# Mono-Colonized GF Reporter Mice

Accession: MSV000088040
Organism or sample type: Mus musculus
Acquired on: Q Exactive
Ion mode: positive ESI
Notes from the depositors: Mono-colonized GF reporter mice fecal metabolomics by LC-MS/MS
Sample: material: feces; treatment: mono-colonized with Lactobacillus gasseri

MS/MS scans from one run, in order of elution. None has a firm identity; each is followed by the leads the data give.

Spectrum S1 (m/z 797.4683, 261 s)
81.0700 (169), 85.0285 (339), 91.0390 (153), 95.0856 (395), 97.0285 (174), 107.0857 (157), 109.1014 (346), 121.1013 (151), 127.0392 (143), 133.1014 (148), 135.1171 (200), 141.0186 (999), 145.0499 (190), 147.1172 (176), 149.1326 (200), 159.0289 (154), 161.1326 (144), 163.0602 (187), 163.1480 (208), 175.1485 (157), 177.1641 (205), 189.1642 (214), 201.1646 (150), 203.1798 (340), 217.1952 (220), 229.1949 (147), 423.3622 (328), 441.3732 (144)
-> Tentatively Soyasaponin III, CC1(C)CC(O)C2(C)CCC3(C)C(=CCC4C5(C)CCC(OC6OC(C(=O)O)C(O)C(O)C6OC6OC(CO)C(O)C(O)C6O)C(C)(CO)C5CCC43C)C2C1 or a related isomer (C42H68O14, [M+H]+). Confidence 0.52.
Peak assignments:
  81.0700: C6H9+
  85.0285: C4H5O2+
  91.0390: C3H7O3+
  95.0856: C7H11+
  97.0285: C5H5O2+
  107.0857: C8H11+
  109.1014: C8H13+
  121.1013: C9H13+
  127.0392: C6H7O3+
  133.1014: C10H13+
  135.1171: C10H15+
  141.0186: C6H5O4+
  145.0499: C6H9O4+
  147.1172: C11H15+
  149.1326: C11H17+
  159.0289: C6H7O5+
  161.1326: C12H17+
  163.0602: C6H11O5+
  163.1480: C12H19+
  175.1485: C13H19+
  177.1641: C13H21+
  189.1642: C14H21+
  201.1646: C15H21+
  203.1798: C15H23+
  217.1952: C16H25+
  229.1949: C17H25+
  423.3622: C30H47O+
  441.3732: C30H49O2+
Ranked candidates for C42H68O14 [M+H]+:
  0.29 Soyasaponin III, CC1(C)CC(O)C2(C)CCC3(C)C(=CCC4C5(C)CCC(OC6OC(C(=O)O)C(O)C(O)C6OC6OC(CO)C(O)C(O)C6O)C(C)(CO)C5CCC43C)C2C1
  0.71 none of these

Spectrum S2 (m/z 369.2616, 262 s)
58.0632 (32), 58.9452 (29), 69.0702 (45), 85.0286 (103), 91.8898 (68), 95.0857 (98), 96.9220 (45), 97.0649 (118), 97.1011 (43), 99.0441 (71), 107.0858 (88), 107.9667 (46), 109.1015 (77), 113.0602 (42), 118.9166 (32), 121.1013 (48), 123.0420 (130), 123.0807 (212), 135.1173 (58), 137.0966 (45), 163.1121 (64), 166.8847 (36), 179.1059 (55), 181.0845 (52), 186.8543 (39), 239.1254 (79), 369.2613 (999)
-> Small ions: 163.1121 C11H15O+, 137.0966 C9H13O+, 135.1173 C10H15+, 121.1013 C9H13+, 113.0602 C6H9O2+, 109.1015 C8H13+, 107.0858 C8H11+, 97.1011 C7H13+, 97.0649 C6H9O+, 95.0857 C7H11+, 85.0286 C4H5O2+, 69.0702 C5H9+. No confident formula. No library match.

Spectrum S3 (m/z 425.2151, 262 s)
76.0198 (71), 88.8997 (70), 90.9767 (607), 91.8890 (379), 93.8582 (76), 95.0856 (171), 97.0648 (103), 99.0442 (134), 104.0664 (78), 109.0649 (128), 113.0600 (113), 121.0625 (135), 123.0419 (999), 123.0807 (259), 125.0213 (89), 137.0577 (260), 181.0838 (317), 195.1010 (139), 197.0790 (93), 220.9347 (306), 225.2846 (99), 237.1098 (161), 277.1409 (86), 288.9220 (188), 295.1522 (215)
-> C20H34NaO8+; most likely C20H34O8 as [M+Na]+. No structure assigned. Confidence 0.80.
Peak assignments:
  95.0856: C7H11+
  97.0648: C6H9O+
  99.0442: C5H7O2+
  109.0649: C7H9O+
  113.0600: C6H9O2+
  121.0625: C6H10NaO+
  123.0419: C5H8NaO2+
  125.0213: C4H6NaO3+
  137.0577: C6H10NaO2+
  181.0838: C8H14NaO3+
  195.1010: C11H15O3+
  197.0790: C8H14NaO4+
  237.1098: C11H18NaO4+
  277.1409: C14H22NaO4+
  295.1522: C14H24NaO5+

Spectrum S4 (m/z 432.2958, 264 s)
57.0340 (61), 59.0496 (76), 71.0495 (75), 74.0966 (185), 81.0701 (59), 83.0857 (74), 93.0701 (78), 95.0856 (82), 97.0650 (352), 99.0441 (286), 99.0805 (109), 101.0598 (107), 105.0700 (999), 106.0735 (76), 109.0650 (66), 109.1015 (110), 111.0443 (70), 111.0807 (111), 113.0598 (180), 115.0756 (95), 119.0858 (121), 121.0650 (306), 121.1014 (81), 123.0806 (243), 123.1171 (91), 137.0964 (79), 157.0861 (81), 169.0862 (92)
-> C22H42NO7+; most likely C22H38O7 as [M+NH4]+. No structure assigned. A better scan would help confirm this. Confidence 0.80.
Peak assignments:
  57.0340: C3H5O+
  59.0496: C3H7O+
  71.0495: C4H7O+
  81.0701: C6H9+
  83.0857: C6H11+
  93.0701: C7H9+
  95.0856: C7H11+
  97.0650: C6H9O+
  99.0441: C5H7O2+
  99.0805: C6H11O+
  101.0598: C5H9O2+
  105.0700: C8H9+
  109.0650: C7H9O+
  109.1015: C8H13+
  111.0443: C6H7O2+
  111.0807: C7H11O+
  113.0598: C6H9O2+
  115.0756: C6H11O2+
  119.0858: C9H11+
  121.0650: C8H9O+
  121.1014: C9H13+
  123.1171: C9H15+
  137.0964: C9H13O+
  157.0861: C8H13O3+
  169.0862: C9H13O3+

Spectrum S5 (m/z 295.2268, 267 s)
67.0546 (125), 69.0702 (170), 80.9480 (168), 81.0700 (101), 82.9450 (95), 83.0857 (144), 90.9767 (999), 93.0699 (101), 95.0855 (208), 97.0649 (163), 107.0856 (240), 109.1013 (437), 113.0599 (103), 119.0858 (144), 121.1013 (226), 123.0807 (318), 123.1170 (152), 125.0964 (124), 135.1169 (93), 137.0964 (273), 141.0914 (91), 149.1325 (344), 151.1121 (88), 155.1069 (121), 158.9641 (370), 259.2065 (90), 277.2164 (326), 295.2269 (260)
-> The ion is C18H31O3+. Confidence 0.99.
Peak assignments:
  67.0546: C5H7+
  69.0702: C5H9+
  81.0700: C6H9+
  83.0857: C6H11+
  93.0699: C7H9+
  95.0855: C7H11+
  97.0649: C6H9O+
  107.0856: C8H11+
  109.1013: C8H13+
  113.0599: C6H9O2+
  119.0858: C9H11+
  121.1013: C9H13+
  123.1170: C9H15+
  125.0964: C8H13O+
  135.1169: C10H15+
  137.0964: C9H13O+
  141.0914: C8H13O2+
  149.1325: C11H17+
  151.1121: C10H15O+
  155.1069: C9H15O2+
  259.2065: C18H27O+ (loss of 2 H2O)
  277.2164: C18H29O2+ (loss of H2O)
  295.2269: C18H31O3+ precursor

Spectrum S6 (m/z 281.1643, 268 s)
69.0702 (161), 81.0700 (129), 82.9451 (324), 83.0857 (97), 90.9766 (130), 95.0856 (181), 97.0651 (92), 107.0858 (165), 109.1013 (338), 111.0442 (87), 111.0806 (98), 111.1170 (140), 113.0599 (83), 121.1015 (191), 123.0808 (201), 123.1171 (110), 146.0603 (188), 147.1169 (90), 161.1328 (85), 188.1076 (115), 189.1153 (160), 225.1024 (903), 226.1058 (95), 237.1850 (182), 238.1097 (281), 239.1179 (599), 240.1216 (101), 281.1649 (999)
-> Ion formula probably C18H21N2O+. Confidence 0.74.
Peak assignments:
  69.0702: C5H9+
  81.0700: C6H9+
  83.0857: C6H11+
  95.0856: C7H11+
  97.0651: C6H9O+
  107.0858: C8H11+
  109.1013: C8H13+
  111.0806: C7H11O+
  111.1170: C8H15+
  121.1015: C9H13+
  123.1171: C9H15+
  146.0603: C9H8NO+
  147.1169: C11H15+
  161.1328: C12H17+
  188.1076: C12H14NO+ (loss of C6H7N)
  189.1153: C12H15NO+•
  225.1024: C14H13N2O+ (loss of C4H8)
  238.1097: C15H14N2O+•
  239.1179: C15H15N2O+ (loss of C3H6)
  281.1649: C18H21N2O+ precursor

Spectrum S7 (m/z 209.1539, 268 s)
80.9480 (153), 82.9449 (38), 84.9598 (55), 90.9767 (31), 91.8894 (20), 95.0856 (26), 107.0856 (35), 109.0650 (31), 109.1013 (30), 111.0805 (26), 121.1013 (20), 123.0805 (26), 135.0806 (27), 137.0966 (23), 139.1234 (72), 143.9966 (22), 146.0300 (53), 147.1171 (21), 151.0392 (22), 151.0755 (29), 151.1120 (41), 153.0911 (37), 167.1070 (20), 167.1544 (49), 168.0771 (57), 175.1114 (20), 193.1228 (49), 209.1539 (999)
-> The ion is C13H21O2+. A better scan would help confirm this.

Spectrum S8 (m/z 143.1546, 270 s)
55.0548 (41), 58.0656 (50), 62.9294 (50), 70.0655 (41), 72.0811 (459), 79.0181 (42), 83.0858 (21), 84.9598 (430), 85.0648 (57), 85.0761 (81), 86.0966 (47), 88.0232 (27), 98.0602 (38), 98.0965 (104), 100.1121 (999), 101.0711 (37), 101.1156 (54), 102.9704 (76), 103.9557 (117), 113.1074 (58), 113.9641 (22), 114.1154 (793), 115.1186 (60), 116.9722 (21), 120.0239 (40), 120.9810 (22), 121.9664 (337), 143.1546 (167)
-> C8H19N2+; most likely C8H18N2 as [M+H]+. No structure assigned. Confidence 0.74.
Peak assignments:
  55.0548: C4H7+ (loss of C4H12N2)
  58.0656: C3H8N+ (loss of C5H11N)
  70.0655: C4H8N+ (loss of C4H11N)
  72.0811: C4H10N+ (loss of C4H9N)
  85.0761: C4H9N2+ (loss of C4H10)
  86.0966: C5H12N+ (loss of C3H7N)
  98.0965: C6H12N+ (loss of C2H7N)
  100.1121: C6H14N+ (loss of C2H5N)
  113.1074: C6H13N2+ (loss of C2H6)
  143.1546: C8H19N2+ precursor
